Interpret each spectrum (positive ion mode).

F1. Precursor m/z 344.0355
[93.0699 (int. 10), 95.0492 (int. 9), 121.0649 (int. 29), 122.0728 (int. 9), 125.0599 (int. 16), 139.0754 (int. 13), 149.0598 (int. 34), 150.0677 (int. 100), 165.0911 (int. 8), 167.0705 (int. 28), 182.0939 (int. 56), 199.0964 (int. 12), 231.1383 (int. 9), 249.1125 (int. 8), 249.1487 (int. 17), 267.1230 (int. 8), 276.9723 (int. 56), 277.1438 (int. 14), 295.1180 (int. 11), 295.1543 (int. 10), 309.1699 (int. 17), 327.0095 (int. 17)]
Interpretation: Precursor loses NH3 to 327.0095. By mass alone: 139.0754 C8H11O2+, 125.0599 C7H9O2+, 121.0649 C8H9O+, 95.0492 C6H7O+, 93.0699 C7H9+. Candidate ion formulas, none certain: C14H15ClNO5S+ (73% of fragment height). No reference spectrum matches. Eluted at 7.8 min.

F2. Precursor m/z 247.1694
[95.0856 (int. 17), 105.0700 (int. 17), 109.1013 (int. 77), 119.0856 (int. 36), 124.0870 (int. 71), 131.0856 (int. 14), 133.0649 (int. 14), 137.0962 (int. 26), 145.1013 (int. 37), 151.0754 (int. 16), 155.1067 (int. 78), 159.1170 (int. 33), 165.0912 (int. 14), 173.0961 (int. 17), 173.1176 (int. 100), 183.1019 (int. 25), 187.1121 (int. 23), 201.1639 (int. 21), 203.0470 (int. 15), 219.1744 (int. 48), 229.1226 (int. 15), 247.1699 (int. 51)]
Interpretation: Composition C16H23O2+; not identified further. Estimated probability 0.98. Eluted at 7.8 min.
Fragment ions: 95.0856 C7H11+ | 105.0700 C8H9+ | 109.1013 C8H13+ | 119.0856 C9H11+ | 131.0856 C10H11+ | 133.0649 C9H9O+ | 137.0962 C9H13O+ | 145.1013 C11H13+ | 151.0754 C9H11O2+ | 155.1067 C9H15O2+ | 159.1170 C12H15+ | 165.0912 C10H13O2+ | 173.0961 C12H13O+ | 187.1121 C13H15O+ | 201.1639 C15H21+ | 219.1744 C15H23O+ | 247.1699 C16H23O2+ (precursor)

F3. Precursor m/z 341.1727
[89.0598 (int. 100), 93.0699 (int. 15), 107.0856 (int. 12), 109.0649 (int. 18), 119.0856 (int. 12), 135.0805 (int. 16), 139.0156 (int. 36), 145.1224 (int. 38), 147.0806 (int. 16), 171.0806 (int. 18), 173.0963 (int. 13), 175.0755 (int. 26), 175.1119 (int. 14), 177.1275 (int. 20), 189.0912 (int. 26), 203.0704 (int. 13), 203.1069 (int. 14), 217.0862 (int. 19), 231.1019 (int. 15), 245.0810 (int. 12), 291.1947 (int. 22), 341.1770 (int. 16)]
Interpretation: Tentative composition C14H30O7P+. This scan alone may not settle the call. Estimated probability 0.73. Eluted at 7.8 min.
Fragment ions: 89.0598 C4H9O2+ | 93.0699 C7H9+ | 107.0856 C8H11+ | 109.0649 C7H9O+ | 119.0856 C9H11+ | 135.0805 C9H11O+ | 139.0156 C3H8O4P+ | 145.1224 C8H17O2+ | 147.0806 C10H11O+ | 171.0806 C12H11O+ | 173.0963 C12H13O+ | 175.0755 C11H11O2+ | 175.1119 C12H15O+ | 177.1275 C12H17O+ | 189.0912 C12H13O2+ | 203.1069 C13H15O2+

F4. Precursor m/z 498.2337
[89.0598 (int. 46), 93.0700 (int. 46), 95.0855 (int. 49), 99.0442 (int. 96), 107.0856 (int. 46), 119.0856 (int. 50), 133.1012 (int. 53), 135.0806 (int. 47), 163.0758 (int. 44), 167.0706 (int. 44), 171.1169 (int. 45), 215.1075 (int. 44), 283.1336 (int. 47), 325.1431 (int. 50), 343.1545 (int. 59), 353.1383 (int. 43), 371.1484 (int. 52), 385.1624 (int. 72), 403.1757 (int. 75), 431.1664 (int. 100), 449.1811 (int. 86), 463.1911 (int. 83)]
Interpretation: C24H36NO10+; most likely C24H32O10 as [M+NH4]+. No structure assigned. Estimated probability 0.96. Eluted at 7.8 min.
Fragment ions: 89.0598 C4H9O2+ | 93.0700 C7H9+ | 95.0855 C7H11+ | 99.0442 C5H7O2+ | 107.0856 C8H11+ | 119.0856 C9H11+ | 133.1012 C10H13+ | 135.0806 C9H11O+ | 163.0758 C10H11O2+ | 167.0706 C9H11O3+ | 171.1169 C13H15+ | 215.1075 C14H15O2+ | 353.1383 C21H21O5+ | 371.1484 C21H23O6+ | 403.1757 C22H27O7+ | 449.1811 C23H29O9+

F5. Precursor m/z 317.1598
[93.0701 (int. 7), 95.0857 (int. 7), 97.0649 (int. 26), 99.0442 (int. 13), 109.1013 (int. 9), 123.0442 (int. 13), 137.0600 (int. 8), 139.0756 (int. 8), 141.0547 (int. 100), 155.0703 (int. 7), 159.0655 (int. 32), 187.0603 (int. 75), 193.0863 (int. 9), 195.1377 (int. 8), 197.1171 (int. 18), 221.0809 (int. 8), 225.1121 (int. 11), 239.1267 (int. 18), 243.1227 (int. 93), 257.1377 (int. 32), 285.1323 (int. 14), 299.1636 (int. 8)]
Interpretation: C15H25O7+; most likely C15H24O7 as [M+H]+. No structure assigned. Estimated probability 0.89. Eluted at 7.9 min.
Fragment ions: 93.0701 C7H9+ | 95.0857 C7H11+ | 97.0649 C6H9O+ | 99.0442 C5H7O2+ | 109.1013 C8H13+ | 123.0442 C7H7O2+ | 137.0600 C8H9O2+ | 139.0756 C8H11O2+ | 141.0547 C7H9O3+ | 155.0703 C8H11O3+ | 159.0655 C7H11O4+ | 187.0603 C8H11O5+ | 195.1377 C12H19O2+ | 197.1171 C11H17O3+ | 221.0809 C12H13O4+ | 225.1121 C12H17O4+ | 243.1227 C12H19O5+ | 257.1377 C13H21O5+

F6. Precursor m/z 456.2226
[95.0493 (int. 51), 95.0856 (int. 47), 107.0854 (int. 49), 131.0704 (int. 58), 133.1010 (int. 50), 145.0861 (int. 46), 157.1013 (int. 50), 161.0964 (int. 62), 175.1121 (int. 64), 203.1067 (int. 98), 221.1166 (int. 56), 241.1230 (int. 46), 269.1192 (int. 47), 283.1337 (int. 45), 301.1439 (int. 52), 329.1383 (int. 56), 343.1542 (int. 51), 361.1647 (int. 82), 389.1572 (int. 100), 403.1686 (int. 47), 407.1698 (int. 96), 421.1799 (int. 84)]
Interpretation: Composition C22H34NO9+; not identified further. Estimated probability 1.00. Eluted at 7.9 min.
Fragment ions: 95.0493 C6H7O+ | 95.0856 C7H11+ | 107.0854 C8H11+ | 131.0704 C6H11O3+ | 133.1010 C10H13+ | 145.0861 C7H13O3+ | 157.1013 C12H13+ | 161.0964 C11H13O+ | 175.1121 C12H15O+ | 203.1067 C13H15O2+ | 221.1166 C13H17O3+ | 241.1230 C16H17O2+ | 329.1383 C19H21O5+ | 343.1542 C20H23O5+ | 361.1647 C20H25O6+ | 407.1698 C21H27O8+

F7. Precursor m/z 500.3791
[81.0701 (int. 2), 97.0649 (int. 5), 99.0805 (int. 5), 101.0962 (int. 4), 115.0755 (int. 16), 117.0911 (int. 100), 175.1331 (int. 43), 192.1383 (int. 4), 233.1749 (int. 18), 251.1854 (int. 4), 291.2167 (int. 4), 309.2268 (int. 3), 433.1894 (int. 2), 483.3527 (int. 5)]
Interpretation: [M+NH4]+ of C24H50O9, probably PPG (8), CC(O)COC(C)COC(C)COC(C)COC(C)COC(C)COC(C)COC(C)CO. Class: Organooxygen compounds. Estimated probability 0.76. Eluted at 7.9 min.
Candidates for C24H50O9 [M+NH4]+, with the chance of each: PPG (8), CC(O)COC(C)COC(C)COC(C)COC(C)COC(C)COC(C)COC(C)CO: 76% | OCCCOCCCOCCCOCCCOCCCOCCCOCCCOCCCO: 5% | CC(O)COC(C)COC(C)COC(C)COCC(C)OCC(C)OCC(C)OCC(C)O: 4% | other: 15%
Fragment ions: 97.0649 C6H9O+ | 99.0805 C6H11O+ | 101.0962 C6H13O+ | 115.0755 C6H11O2+ | 117.0911 C6H13O2+ | 175.1331 C9H19O3+ | 192.1383 C12H18NO+ | 233.1749 C12H25O4+ | 251.1854 C12H27O5+ | 483.3527 C24H51O9+

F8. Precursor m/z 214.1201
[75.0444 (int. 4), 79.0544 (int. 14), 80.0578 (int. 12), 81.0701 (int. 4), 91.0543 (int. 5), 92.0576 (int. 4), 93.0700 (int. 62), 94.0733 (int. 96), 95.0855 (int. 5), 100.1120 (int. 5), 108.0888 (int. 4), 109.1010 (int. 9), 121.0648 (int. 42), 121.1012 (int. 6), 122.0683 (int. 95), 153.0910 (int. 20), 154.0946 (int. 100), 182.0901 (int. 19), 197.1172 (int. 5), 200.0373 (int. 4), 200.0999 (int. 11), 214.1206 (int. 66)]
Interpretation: Tentative composition C12H17NNaO+. This scan alone may not settle the call. Much of the strong signal is not assigned to this ion. Eluted at 8.0 min.

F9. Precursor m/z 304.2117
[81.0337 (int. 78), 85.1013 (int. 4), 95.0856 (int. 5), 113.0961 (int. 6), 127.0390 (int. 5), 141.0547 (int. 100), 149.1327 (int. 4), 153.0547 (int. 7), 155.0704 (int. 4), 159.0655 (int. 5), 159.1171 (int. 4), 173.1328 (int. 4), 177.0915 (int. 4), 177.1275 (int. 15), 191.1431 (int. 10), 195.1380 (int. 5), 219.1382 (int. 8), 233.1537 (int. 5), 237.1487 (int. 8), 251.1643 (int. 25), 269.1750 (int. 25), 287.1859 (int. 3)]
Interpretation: C15H30NO5+; most likely C15H26O5 as [M+NH4]+. No structure assigned. This scan alone may not settle the call. Estimated probability 0.81. Eluted at 8.0 min.
Fragment ions: 81.0337 C5H5O+ | 85.1013 C6H13+ | 95.0856 C7H11+ | 113.0961 C7H13O+ | 127.0390 C6H7O3+ | 141.0547 C7H9O3+ | 153.0547 C8H9O3+ | 155.0704 C8H11O3+ | 159.0655 C7H11O4+ | 173.1328 C13H17+ | 177.1275 C12H17O+ | 191.1431 C13H19O+ | 195.1380 C12H19O2+ | 219.1382 C14H19O2+ | 233.1537 C15H21O2+ | 237.1487 C14H21O3+ | 251.1643 C15H23O3+ | 269.1750 C15H25O4+

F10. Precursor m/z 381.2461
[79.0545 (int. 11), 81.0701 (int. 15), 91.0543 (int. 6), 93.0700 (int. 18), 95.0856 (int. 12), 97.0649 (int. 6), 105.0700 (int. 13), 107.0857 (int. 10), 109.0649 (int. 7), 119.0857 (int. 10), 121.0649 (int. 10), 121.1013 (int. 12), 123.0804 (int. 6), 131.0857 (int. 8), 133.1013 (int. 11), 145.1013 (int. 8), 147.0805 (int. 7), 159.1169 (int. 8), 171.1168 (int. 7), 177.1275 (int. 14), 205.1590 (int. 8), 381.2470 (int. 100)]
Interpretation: Candidate ion formulas, none certain: C22H37O3S+ (100% of fragment height). Assuming C22H37O3S+: assigned ions: 205.1590 C14H21O+, 177.1275 C12H17O+, 171.1168 C13H15+, 159.1169 C12H15+, 147.0805 C10H11O+, 145.1013 C11H13+, 133.1013 C10H13+, 131.0857 C10H11+, 123.0804 C8H11O+, 121.1013 C9H13+, 121.0649 C8H9O+, 119.0857 C9H11+, 109.0649 C7H9O+, 107.0857 C8H11+, 105.0700 C8H9+, 97.0649 C6H9O+, 95.0856 C7H11+, 93.0700 C7H9+, 91.0543 C7H7+, 81.0701 C6H9+, 79.0545 C6H7+. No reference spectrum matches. Eluted at 8.0 min.

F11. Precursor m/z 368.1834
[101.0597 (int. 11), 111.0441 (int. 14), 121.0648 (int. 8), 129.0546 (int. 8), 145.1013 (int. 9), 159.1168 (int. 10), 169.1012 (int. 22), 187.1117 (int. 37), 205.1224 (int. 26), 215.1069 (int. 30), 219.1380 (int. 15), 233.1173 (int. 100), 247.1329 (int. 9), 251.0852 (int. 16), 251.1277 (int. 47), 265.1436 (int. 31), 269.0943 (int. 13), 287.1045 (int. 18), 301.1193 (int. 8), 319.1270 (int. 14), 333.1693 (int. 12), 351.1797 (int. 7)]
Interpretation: Reads as calcium adduct ion (CaC14H31N3O4Na+). Estimated probability 0.53. Eluted at 8.0 min.

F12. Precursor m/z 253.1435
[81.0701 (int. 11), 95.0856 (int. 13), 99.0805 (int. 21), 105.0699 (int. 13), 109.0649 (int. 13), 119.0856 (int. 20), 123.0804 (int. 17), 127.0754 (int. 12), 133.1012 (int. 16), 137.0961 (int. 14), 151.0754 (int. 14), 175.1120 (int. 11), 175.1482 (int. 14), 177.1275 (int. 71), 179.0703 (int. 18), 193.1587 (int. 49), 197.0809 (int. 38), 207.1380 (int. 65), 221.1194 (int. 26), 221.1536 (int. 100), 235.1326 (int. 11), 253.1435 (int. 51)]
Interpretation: C14H21O4+; most likely C14H20O4 as [M+H]+. No structure assigned. Estimated probability 0.75. Eluted at 8.1 min.
Fragment ions: 81.0701 C6H9+ | 95.0856 C7H11+ | 99.0805 C6H11O+ | 105.0699 C8H9+ | 109.0649 C7H9O+ | 119.0856 C9H11+ | 123.0804 C8H11O+ | 127.0754 C7H11O2+ | 133.1012 C10H13+ | 137.0961 C9H13O+ | 151.0754 C9H11O2+ | 175.1120 C12H15O+ | 175.1482 C13H19+ | 177.1275 C12H17O+ | 179.0703 C10H11O3+ | 197.0809 C10H13O4+ | 207.1380 C13H19O2+ | 235.1326 C14H19O3+ | 253.1435 C14H21O4+ (precursor)

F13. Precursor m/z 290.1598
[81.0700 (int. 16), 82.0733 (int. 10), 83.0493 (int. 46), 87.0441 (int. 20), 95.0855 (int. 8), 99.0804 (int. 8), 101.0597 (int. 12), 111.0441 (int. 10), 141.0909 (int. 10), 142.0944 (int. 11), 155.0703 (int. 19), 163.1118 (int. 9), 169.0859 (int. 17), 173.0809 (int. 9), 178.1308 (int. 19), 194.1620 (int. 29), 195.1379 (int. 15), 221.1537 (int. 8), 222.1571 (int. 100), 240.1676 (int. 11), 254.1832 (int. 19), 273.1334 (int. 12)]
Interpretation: C13H24NO6+; most likely C13H20O6 as [M+NH4]+. No structure assigned. Much of the strong signal is not assigned to this ion. Eluted at 8.1 min.

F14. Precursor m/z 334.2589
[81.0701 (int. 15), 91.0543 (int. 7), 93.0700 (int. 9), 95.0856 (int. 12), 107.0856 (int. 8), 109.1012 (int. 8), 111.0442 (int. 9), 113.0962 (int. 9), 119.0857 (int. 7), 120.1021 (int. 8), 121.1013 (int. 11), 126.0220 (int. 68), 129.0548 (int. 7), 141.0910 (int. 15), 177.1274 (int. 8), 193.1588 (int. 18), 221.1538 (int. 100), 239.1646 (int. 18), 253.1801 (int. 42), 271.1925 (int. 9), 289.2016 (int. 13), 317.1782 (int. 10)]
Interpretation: C17H36NO5+; most likely C17H32O5 as [M+NH4]+. No structure assigned. Estimated probability 0.87. Eluted at 8.1 min.
Fragment ions: 81.0701 C6H9+ | 91.0543 C7H7+ | 93.0700 C7H9+ | 95.0856 C7H11+ | 107.0856 C8H11+ | 109.1012 C8H13+ | 111.0442 C6H7O2+ | 113.0962 C7H13O+ | 119.0857 C9H11+ | 121.1013 C9H13+ | 129.0548 C6H9O3+ | 141.0910 C8H13O2+ | 177.1274 C12H17O+ | 221.1538 C14H21O2+ | 239.1646 C14H23O3+ | 253.1801 C15H25O3+ | 289.2016 C15H29O5+

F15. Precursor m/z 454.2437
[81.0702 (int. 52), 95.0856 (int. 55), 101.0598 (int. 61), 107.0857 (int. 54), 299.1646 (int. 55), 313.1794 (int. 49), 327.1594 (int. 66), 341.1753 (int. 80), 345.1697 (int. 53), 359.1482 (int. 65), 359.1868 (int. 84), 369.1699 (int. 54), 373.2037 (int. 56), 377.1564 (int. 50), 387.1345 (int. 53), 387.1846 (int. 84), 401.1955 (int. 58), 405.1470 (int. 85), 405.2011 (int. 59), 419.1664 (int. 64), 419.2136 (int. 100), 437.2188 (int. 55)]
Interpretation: Composition C23H36NO8+; not identified further. Estimated probability 1.00. Eluted at 8.1 min.
Fragment ions: 81.0702 C6H9+ | 95.0856 C7H11+ | 101.0598 C5H9O2+ | 107.0857 C8H11+ | 313.1794 C20H25O3+ | 327.1594 C20H23O4+ | 341.1753 C21H25O4+ | 345.1697 C20H25O5+ | 359.1482 C20H23O6+ | 369.1699 C22H25O5+ | 401.1955 C23H29O6+

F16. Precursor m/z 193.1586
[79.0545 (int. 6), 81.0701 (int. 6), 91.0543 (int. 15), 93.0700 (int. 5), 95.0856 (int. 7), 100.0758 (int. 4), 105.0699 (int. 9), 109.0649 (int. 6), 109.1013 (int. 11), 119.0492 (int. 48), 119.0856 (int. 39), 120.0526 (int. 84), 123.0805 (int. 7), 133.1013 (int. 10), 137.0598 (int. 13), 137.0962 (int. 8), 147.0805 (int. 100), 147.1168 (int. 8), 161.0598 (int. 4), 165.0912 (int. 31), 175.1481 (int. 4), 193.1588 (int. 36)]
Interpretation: Composition C13H21O+; not identified further. This scan alone may not settle the call. Much of the strong signal is not assigned to this ion. Eluted at 8.2 min.

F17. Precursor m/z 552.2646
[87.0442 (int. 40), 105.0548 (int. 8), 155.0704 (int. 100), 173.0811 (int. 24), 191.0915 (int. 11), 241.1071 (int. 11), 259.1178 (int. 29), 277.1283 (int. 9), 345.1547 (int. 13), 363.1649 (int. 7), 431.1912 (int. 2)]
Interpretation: [M+NH4]+ of C24H38O13, probably CC(O)CC(=O)OC(C)CC(=O)OC(C)CC(=O)OC(C)CC(=O)OC(C)CC(=O)OC(C)CC(=O)O. Estimated probability 0.76. Eluted at 8.2 min.
Candidates for C24H38O13 [M+NH4]+, with the chance of each: CC(O)CC(=O)OC(C)CC(=O)OC(C)CC(=O)OC(C)CC(=O)OC(C)CC(=O)OC(C)CC(=O)O: 76% | other: 24%
Fragment ions: 87.0442 C4H7O2+ | 105.0548 C4H9O3+ | 155.0704 C8H11O3+ | 173.0811 C8H13O4+ | 191.0915 C8H15O5+ | 241.1071 C12H17O5+ | 259.1178 C12H19O6+ | 277.1283 C12H21O7+ | 345.1547 C16H25O8+ | 363.1649 C16H27O9+

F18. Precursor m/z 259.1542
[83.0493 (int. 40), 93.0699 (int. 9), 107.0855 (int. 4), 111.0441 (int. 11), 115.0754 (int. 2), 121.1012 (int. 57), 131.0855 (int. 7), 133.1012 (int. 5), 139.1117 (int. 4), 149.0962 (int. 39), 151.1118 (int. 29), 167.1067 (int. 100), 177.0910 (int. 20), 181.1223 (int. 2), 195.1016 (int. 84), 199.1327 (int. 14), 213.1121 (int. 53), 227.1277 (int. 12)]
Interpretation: [M+H]+ of C13H22O5; a weak lead is dimethyl 4-oxoundecanedioate, COC(=O)CCCCCCC(=O)CCC(=O)OC or something close to it. Estimated probability 0.50. Eluted at 8.2 min.
Candidates for C13H22O5 [M+H]+, with the chance of each: dimethyl 4-oxoundecanedioate, COC(=O)CCCCCCC(=O)CCC(=O)OC: 14% | other: 86%
Fragment ions: 83.0493 C5H7O+ | 93.0699 C7H9+ | 111.0441 C6H7O2+ | 121.1012 C9H13+ | 131.0855 C10H11+ | 133.1012 C10H13+ | 139.1117 C9H15O+ | 149.0962 C10H13O+ | 151.1118 C10H15O+ | 167.1067 C10H15O2+ | 177.0910 C11H13O2+ | 195.1016 C11H15O3+ | 199.1327 C11H19O3+ | 213.1121 C11H17O4+ | 227.1277 C12H19O4+

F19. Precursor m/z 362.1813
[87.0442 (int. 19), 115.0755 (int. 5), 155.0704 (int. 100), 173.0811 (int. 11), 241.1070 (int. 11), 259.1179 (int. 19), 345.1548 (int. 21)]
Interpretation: Tentatively CC1CC(=O)OC(C)CC(=O)OC(C)CC(=O)OC(C)CC(=O)O1 (C16H24O8, [M+NH4]+). Estimated probability 0.53. Eluted at 8.2 min.
Candidates for C16H24O8 [M+NH4]+, with the chance of each: CC1CC(=O)OC(C)CC(=O)OC(C)CC(=O)OC(C)CC(=O)O1: 53% | other: 47%
Fragment ions: 87.0442 C4H7O2+ | 115.0755 C6H11O2+ | 155.0704 C8H11O3+ | 173.0811 C8H13O4+ | 241.1070 C12H17O5+ | 259.1179 C12H19O6+ | 345.1548 C16H25O8+

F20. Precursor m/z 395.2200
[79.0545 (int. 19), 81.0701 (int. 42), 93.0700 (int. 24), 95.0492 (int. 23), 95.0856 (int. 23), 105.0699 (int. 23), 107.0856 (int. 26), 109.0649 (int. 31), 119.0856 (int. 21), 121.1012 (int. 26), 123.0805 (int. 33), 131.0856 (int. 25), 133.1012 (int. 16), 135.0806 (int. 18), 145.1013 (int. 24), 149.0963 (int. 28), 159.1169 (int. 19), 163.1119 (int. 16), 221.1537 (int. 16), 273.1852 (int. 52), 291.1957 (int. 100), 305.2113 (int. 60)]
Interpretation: By mass alone: 163.1119 C11H15O+, 159.1169 C12H15+, 149.0963 C10H13O+, 145.1013 C11H13+, 135.0806 C9H11O+, 133.1012 C10H13+, 131.0856 C10H11+, 123.0805 C8H11O+, 121.1012 C9H13+, 119.0856 C9H11+, 109.0649 C7H9O+, 107.0856 C8H11+, 105.0699 C8H9+, 95.0856 C7H11+, 95.0492 C6H7O+, 93.0700 C7H9+, 81.0701 C6H9+, 79.0545 C6H7+. No confident formula. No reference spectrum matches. Eluted at 8.3 min.

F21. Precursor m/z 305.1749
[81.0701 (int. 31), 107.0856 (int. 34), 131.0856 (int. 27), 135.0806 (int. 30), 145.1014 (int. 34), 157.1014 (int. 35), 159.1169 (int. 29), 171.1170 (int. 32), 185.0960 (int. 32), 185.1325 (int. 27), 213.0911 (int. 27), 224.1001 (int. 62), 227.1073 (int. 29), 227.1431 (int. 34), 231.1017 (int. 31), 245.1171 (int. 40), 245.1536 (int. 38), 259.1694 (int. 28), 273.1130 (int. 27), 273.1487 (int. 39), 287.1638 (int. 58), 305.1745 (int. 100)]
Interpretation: Composition C18H25O4+; not identified further. Estimated probability 1.00. Eluted at 8.3 min.
Fragment ions: 81.0701 C6H9+ | 107.0856 C8H11+ | 131.0856 C10H11+ | 135.0806 C9H11O+ | 145.1014 C11H13+ | 157.1014 C12H13+ | 159.1169 C12H15+ | 171.1170 C13H15+ | 185.0960 C13H13O+ | 185.1325 C14H17+ | 227.1073 C15H15O2+ | 227.1431 C16H19O+ | 231.1017 C14H15O3+ | 245.1171 C15H17O3+ | 245.1536 C16H21O2+ | 259.1694 C17H23O2+ | 273.1487 C17H21O3+ | 287.1638 C18H23O3+ | 305.1745 C18H25O4+ (precursor)

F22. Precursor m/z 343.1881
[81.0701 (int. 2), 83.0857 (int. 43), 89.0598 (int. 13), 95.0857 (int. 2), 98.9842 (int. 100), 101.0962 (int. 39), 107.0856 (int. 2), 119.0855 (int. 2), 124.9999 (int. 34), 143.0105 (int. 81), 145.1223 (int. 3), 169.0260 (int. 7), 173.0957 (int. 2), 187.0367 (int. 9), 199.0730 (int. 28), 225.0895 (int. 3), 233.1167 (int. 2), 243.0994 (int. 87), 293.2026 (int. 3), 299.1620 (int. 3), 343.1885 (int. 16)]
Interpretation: Tentatively bis(2-butoxyethyl) 2-hydroxyethyl phosphate, CCCCOCCOP(=O)(OCCO)OCCOCCCC (C14H31O7P, [M+H]+). Estimated probability 0.63. Eluted at 8.3 min.
Candidates for C14H31O7P [M+H]+, with the chance of each: bis(2-butoxyethyl) 2-hydroxyethyl phosphate, CCCCOCCOP(=O)(OCCO)OCCOCCCC: 63% | CCCCOCCOCCOP(=O)(O)OCCOCCCC (in silico): 5% | other: 32%
Fragment ions: 83.0857 C6H11+ | 89.0598 C4H9O2+ | 98.9842 H4O4P+ | 101.0962 C6H13O+ | 124.9999 C2H6O4P+ | 143.0105 C2H8O5P+ | 169.0260 C4H10O5P+ | 187.0367 C4H12O6P+ | 199.0730 C6H16O5P+ | 243.0994 C8H20O6P+ | 343.1885 C14H32O7P+ (precursor)

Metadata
Source given for the study: environmental samples
Instrument: Q Exactive
Study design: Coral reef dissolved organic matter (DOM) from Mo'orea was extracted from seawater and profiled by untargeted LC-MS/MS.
Material: seawater DOM (PPL extract)
Method: Q Exactive LC-MS/MS, PPL extract
Setting: coral reef, Mo'orea
Data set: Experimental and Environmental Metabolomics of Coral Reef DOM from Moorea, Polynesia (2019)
